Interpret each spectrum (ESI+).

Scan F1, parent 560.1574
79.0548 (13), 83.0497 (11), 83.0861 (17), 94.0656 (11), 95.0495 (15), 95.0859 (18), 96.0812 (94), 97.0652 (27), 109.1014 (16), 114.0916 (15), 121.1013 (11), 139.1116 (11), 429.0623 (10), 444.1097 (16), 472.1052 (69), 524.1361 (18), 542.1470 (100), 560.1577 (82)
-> Candidate ion formulas, none certain: C18H30N3O17+ (score 0.15, explains 97%). Low-mass fragments fit 139.1116 C9H15O+, 121.1013 C9H13+, 114.0916 C6H12NO+, 109.1014 C8H13+, 97.0652 C6H9O+, 96.0812 C6H10N+, 95.0859 C7H11+, 95.0495 C6H7O+, 94.0656 C6H8N+, 83.0861 C6H11+, 83.0497 C5H7O+, 79.0548 C6H7+. Elutes at 8.4 min.

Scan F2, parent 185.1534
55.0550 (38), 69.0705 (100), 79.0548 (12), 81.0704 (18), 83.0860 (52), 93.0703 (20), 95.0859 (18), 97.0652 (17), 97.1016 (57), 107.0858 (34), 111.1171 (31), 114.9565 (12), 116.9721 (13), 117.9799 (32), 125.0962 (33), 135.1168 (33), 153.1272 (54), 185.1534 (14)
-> C11H21O2+; most likely C11H20O2 as [M+H]+. No structure assigned. Elutes at 8.5 min.
Assigned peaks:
- 185.1534: C11H21O2+ precursor
- 153.1272: C10H17O+ (loss of CH4O)
- 135.1168: C10H15+ (loss of CH6O2)
- 125.0962: C8H13O+ (loss of C3H8O)
- 111.1171: C8H15+ (loss of C3H6O2)
- 107.0858: C8H11+ (loss of C3H10O2)
- 97.1016: C7H13+ (loss of C4H8O2)
- 97.0652: C6H9O+ (loss of C5H12O)
- 95.0859: C7H11+ (loss of C4H10O2)
- 93.0703: C7H9+ (loss of C4H12O2)
- 83.0860: C6H11+
- 81.0704: C6H9+
- 79.0548: C6H7+
- 69.0705: C5H9+
- 55.0550: C4H7+

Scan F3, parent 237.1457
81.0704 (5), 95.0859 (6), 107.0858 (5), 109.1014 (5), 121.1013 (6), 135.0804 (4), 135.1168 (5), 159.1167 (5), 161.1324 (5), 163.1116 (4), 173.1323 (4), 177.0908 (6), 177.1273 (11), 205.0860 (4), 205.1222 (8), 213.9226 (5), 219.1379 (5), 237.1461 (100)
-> Best ion formula, uncertain: C12H22NaO3+. Elutes at 8.5 min.
Assigned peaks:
- 237.1461: C12H22NaO3+ precursor
- 177.1273: C12H17O+ (loss of H5NaO2)
- 163.1116: C11H15O+ (loss of CH7NaO2)
- 161.1324: C12H17+ (loss of H5NaO3)
- 159.1167: C12H15+ (loss of H7NaO3)
- 135.1168: C10H15+
- 135.0804: C9H11O+
- 121.1013: C9H13+
- 109.1014: C8H13+
- 107.0858: C8H11+
- 95.0859: C7H11+
- 81.0704: C6H9+

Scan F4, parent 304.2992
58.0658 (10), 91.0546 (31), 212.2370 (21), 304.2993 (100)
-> [M]+ of C21H38N; a weak lead is Benzododecinium, CCCCCCCCCCCC[N+](C)(C)Cc1ccccc1 or something close to it. Likely class: Benzene and substituted derivatives. Elutes at 8.6 min.
Possible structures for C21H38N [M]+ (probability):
- Benzododecinium, CCCCCCCCCCCC[N+](C)(C)Cc1ccccc1 (64%)
- other (36%)
Assigned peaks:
- 304.2993: C21H38N+ precursor
- 212.2370: C14H30N+ (loss of C7H8)
- 91.0546: C7H7+
- 58.0658: C3H8N+

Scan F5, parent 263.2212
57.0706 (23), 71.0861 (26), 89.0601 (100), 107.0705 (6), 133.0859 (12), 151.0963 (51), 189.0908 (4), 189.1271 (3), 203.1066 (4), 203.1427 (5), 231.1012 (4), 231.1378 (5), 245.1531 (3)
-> Tentatively 2-[2-(2-octoxyethoxy)ethoxy]ethanol, CCCCCCCCOCCOCCOCCO (C14H30O4, [M+H]+). Likely class: Organooxygen compounds. Elutes at 8.6 min.
Possible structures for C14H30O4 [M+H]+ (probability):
- 2-[2-(2-octoxyethoxy)ethoxy]ethanol, CCCCCCCCOCCOCCOCCO (68%)
- 2-[2-[2-(2-ethylhexoxy)ethoxy]ethoxy]ethanol, CCCCC(CC)COCCOCCOCCO (4%)
- other (28%)
Assigned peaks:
- 151.0963: C6H15O4+
- 107.0705: C4H11O3+
- 71.0861: C5H11+
- 57.0706: C4H9+

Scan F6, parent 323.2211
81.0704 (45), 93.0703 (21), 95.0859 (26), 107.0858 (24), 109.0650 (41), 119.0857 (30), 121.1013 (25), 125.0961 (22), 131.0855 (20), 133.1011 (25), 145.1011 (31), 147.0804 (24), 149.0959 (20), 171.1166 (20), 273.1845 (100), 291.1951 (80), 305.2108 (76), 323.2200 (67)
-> Losses from the precursor: H2O to 305.2108, CH4O to 291.1951. Low-mass fragments fit 149.0959 C10H13O+, 147.0804 C10H11O+, 145.1011 C11H13+, 133.1011 C10H13+, 131.0855 C10H11+, 125.0961 C8H13O+, 121.1013 C9H13+, 119.0857 C9H11+, 109.0650 C7H9O+, 107.0858 C8H11+, 95.0859 C7H11+, 93.0703 C7H9+, 81.0704 C6H9+. Elutes at 8.7 min.

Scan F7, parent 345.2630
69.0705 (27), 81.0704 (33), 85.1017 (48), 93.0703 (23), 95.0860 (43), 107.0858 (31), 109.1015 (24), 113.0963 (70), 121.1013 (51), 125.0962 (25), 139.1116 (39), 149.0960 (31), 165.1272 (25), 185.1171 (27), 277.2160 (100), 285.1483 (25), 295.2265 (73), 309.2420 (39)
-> Tentatively the lipid FA 18:1;O3 methyl ester (C19H36O5, [M+H]+). Elutes at 8.7 min.
Assigned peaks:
- 295.2265: C18H31O3+ (loss of CH6O2)
- 277.2160: C18H29O2+ (loss of CH8O3)
- 185.1171: C10H17O3+
- 165.1272: C11H17O+
- 149.0960: C10H13O+
- 139.1116: C9H15O+
- 125.0962: C8H13O+
- 121.1013: C9H13+
- 113.0963: C7H13O+
- 109.1015: C8H13+
- 107.0858: C8H11+
- 95.0860: C7H11+
- 93.0703: C7H9+
- 85.1017: C6H13+
- 81.0704: C6H9+
- 69.0705: C5H9+

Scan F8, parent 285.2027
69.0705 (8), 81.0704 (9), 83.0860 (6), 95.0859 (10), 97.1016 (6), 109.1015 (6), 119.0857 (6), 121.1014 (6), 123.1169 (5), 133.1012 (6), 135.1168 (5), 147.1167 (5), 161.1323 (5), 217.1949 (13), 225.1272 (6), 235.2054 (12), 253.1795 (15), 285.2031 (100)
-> C14H30NaO4+; most likely C14H30O4 as [M+Na]+. No structure assigned. Another ion of the same compound would help confirm this. Elutes at 8.7 min.
Assigned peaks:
- 285.2031: C14H30NaO4+ precursor
- 161.1323: C12H17+
- 147.1167: C11H15+
- 135.1168: C10H15+
- 133.1012: C10H13+
- 123.1169: C9H15+
- 121.1014: C9H13+
- 119.0857: C9H11+
- 109.1015: C8H13+
- 97.1016: C7H13+
- 95.0859: C7H11+
- 83.0860: C6H11+
- 81.0704: C6H9+
- 69.0705: C5H9+

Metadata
Source given for the study: environmental samples
Acquired on: QExactive+
This injection: material: seawater DOM extract (SPE PPL) mixed with algal extract; treatment: DOM plus medium algal extract (15 ug)
Project: DOM LCMS Interlab Ring Trial - Lab 9
Keywords: Interlab DOM LCMS ring trial
